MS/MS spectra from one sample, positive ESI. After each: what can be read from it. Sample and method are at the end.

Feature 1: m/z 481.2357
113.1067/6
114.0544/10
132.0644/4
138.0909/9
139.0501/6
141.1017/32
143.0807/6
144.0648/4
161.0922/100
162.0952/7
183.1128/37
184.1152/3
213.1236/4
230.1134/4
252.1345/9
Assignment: Small ions: 113.1067 C6H13N2+. Tentative formulas, best first: C20H37N2O11+ (score 0.08, explains 90%). Retention 3.8 min.

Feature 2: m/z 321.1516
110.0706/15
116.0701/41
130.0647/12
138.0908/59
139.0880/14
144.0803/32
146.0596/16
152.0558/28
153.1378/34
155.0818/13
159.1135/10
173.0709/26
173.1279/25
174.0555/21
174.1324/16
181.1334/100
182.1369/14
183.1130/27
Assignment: Small ions: 116.0701 C5H10NO2+. Retention 3.9 min.

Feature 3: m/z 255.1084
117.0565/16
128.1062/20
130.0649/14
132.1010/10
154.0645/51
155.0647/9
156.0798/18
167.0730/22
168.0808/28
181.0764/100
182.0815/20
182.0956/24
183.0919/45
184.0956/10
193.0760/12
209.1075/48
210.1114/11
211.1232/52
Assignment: Probably not a sample metabolite as such: calcium adduct ion, CaC12H23OS+. Retention 3.9 min.

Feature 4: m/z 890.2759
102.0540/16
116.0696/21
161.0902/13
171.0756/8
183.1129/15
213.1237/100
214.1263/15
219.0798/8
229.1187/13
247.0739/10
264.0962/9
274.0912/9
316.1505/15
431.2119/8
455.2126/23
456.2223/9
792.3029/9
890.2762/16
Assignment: Small ions: 116.0696 C5H10NO2+, 102.0540 C4H8NO2+. Retention 4.0 min.

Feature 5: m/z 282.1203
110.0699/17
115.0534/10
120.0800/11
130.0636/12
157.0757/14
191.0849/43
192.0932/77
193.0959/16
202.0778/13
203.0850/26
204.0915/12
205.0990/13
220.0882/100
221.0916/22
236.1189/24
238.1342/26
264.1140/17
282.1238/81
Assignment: Probably not a sample metabolite as such: calcium adduct ion, CaC10H23N2O3Na+. Retention 4.1 min.

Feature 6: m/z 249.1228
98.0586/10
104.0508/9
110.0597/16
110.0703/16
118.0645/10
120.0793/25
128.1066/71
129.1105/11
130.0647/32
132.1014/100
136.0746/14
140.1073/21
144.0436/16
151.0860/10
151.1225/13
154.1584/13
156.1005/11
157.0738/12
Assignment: Tentative formulas, best first: C13H17N2O3+ (score 0.37, explains 88%). Retention 4.1 min.

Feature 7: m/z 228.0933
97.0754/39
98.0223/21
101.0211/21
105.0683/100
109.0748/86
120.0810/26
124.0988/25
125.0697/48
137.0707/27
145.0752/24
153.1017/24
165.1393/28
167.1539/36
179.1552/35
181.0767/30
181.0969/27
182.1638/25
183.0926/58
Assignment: Unassigned. Retention 4.2 min.

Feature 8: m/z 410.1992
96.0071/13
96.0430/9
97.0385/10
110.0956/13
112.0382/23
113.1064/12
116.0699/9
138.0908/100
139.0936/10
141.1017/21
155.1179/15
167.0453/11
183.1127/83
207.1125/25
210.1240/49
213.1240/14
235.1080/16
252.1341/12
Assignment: Small ions: 116.0699 C5H10NO2+, 113.1064 C6H13N2+. Retention 4.4 min.

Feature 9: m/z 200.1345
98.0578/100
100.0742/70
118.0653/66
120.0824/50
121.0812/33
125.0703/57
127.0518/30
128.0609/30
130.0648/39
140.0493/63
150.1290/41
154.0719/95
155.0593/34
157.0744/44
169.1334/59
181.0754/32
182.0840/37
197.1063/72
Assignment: No annotation. Retention 4.4 min.

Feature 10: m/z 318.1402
98.0599/5 C5H8NO+
110.0704/79 C5H8N3+
111.0738/5
112.1112/6 C7H14N+
116.0480/7 C8H6N+
116.0689/11 C5H10NO2+
120.0802/27
122.0963/6 C8H12N+
129.1014/5 C6H13N2O+
130.0647/8 C9H8N+
144.0438/100 C9H6NO+
145.0476/9
150.0914/5 C9H12NO+
154.0735/17
207.1115/7 C11H15N2O2+
217.1338/5 C13H17N2O+
227.1146/12 C14H15N2O+
245.1291/35 C14H17N2O2+
Assignment: Best ion formula, uncertain: C16H20N3O4+. Retention 4.6 min.

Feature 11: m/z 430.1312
110.0700/38 C5H8N3+
116.0697/100 C5H10NO2+
120.0792/45
129.1018/46 C6H13N2O+
130.0841/16
136.0748/16 C8H10NO+
142.0863/30 C7H12NO2+
169.1352/21
198.0872/19 C8H12N3O3+
213.1226/24
241.0437/18 C9H9N2O6+
245.1286/40 C14H17N2O2+
265.1541/94
266.1568/31
293.1496/19
296.0777/40
320.1217/20
430.1353/27 precursor
Assignment: Tentatively O=c1[nH]c(=O)c2nc(-c3c[nH]c4ccccc34)c(=O)n(CC(O)C(O)C(O)CO)c2[nH]1 (C19H19N5O7, [M+H]+). Likely class: Pteridines and derivatives. A better scan would help confirm this. Retention 4.6 min.
Structure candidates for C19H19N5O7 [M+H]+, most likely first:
  O=c1[nH]c(=O)c2nc(-c3c[nH]c4ccccc34)c(=O)n(CC(O)C(O)C(O)CO)c2[nH]1, p=51%
  not listed, p=49%

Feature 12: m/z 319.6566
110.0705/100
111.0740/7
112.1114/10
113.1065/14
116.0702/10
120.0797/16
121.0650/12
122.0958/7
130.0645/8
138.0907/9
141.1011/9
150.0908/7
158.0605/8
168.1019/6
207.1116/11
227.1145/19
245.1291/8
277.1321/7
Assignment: Small ions: 116.0702 C5H10NO2+, 113.1065 C6H13N2+, 112.1114 C7H14N+. Retention 4.7 min.

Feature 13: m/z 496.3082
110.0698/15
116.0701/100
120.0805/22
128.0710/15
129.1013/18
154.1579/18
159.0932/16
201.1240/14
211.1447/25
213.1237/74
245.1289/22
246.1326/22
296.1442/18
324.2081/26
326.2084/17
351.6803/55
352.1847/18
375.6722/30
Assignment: Small ions: 154.1579 C10H20N+, 116.0701 C5H10NO2+. Retention 4.8 min.

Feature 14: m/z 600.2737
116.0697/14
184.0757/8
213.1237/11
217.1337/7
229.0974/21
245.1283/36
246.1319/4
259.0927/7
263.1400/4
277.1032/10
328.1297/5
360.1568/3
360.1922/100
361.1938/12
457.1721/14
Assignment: Small ions: 116.0697 C5H10NO2+. Tentative formulas, best first: C25H47NO13P+ (score 0.11, explains 97%). Retention 4.8 min.

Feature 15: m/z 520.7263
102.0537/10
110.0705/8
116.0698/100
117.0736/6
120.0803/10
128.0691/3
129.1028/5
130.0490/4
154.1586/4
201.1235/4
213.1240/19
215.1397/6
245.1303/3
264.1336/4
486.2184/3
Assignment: Small ions: 116.0698 C5H10NO2+, 102.0537 C4H8NO2+. Retention 4.9 min.

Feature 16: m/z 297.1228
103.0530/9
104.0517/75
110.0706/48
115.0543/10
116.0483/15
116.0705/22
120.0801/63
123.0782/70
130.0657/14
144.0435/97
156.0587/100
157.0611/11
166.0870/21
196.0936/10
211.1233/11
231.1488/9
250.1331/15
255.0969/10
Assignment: Mass differences fit C3H2O3 to 211.1233. Small ions: 116.0705 C5H10NO2+. Retention 5.0 min.

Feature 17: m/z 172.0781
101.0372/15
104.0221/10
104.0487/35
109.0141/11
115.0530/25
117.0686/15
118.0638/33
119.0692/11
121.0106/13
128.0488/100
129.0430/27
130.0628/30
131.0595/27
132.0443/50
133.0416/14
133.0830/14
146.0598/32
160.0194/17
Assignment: Unassigned. Retention 5.1 min.

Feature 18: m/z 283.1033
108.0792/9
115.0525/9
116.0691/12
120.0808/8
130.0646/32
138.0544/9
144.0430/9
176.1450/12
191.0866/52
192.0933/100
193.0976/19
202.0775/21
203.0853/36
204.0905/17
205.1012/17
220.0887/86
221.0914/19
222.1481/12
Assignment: Probably not a sample metabolite as such: calcium adduct ion, CaC13H23O2S+. Retention 5.1 min.

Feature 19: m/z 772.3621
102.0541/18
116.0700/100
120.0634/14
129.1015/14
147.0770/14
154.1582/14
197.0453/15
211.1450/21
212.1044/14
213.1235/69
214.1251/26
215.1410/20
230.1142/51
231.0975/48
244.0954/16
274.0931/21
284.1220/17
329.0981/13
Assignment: Small ions: 154.1582 C10H20N+, 120.0634 C4H10NO3+, 116.0700 C5H10NO2+, 102.0541 C4H8NO2+. Retention 5.3 min.

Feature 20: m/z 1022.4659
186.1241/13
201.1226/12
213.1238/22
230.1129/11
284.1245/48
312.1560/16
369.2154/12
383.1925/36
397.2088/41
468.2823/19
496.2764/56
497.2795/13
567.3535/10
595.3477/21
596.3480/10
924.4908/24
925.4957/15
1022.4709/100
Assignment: Mass differences fit H3PO4 to 924.4908. Retention 5.3 min.

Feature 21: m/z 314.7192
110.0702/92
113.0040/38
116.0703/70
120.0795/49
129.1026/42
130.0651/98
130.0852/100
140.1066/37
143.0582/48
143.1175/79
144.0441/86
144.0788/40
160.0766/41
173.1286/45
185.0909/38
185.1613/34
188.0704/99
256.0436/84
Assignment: Not annotated. Retention 5.3 min.

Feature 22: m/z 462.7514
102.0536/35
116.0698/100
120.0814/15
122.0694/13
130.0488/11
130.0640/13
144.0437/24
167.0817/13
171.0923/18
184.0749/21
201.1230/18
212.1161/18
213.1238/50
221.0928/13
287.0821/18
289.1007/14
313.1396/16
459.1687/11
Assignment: Small ions: 116.0698 C5H10NO2+, 102.0536 C4H8NO2+. Retention 5.3 min.

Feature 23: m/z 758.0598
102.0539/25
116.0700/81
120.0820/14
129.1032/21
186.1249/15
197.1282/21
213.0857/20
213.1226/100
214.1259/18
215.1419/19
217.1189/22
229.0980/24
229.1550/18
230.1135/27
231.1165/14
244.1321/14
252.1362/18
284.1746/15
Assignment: Small ions: 129.1032 C6H13N2O+, 116.0700 C5H10NO2+, 102.0539 C4H8NO2+. Retention 5.5 min.

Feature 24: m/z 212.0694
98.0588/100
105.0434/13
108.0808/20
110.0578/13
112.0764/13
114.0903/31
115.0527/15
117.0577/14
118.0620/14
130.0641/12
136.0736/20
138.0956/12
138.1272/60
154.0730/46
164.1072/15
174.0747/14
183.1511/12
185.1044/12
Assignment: Small ions: 108.0808 C7H10N+. Retention 5.5 min.

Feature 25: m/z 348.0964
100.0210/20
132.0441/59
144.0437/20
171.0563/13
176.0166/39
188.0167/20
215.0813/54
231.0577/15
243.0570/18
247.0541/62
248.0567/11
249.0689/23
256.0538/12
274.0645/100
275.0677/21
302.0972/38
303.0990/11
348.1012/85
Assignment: Probably not a sample metabolite as such: calcium adduct ion, CaC9H26NO8S+. Retention 5.5 min.

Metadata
Organism or sample type: Photorhabdus or Xenorhabdus
Instrument: impact
Study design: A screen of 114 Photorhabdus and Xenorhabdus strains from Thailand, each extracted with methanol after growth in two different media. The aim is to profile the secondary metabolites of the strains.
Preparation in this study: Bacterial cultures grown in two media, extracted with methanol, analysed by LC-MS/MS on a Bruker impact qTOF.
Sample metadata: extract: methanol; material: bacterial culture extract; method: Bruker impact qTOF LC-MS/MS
Title: PhotoXeno Thai screen
Keywords: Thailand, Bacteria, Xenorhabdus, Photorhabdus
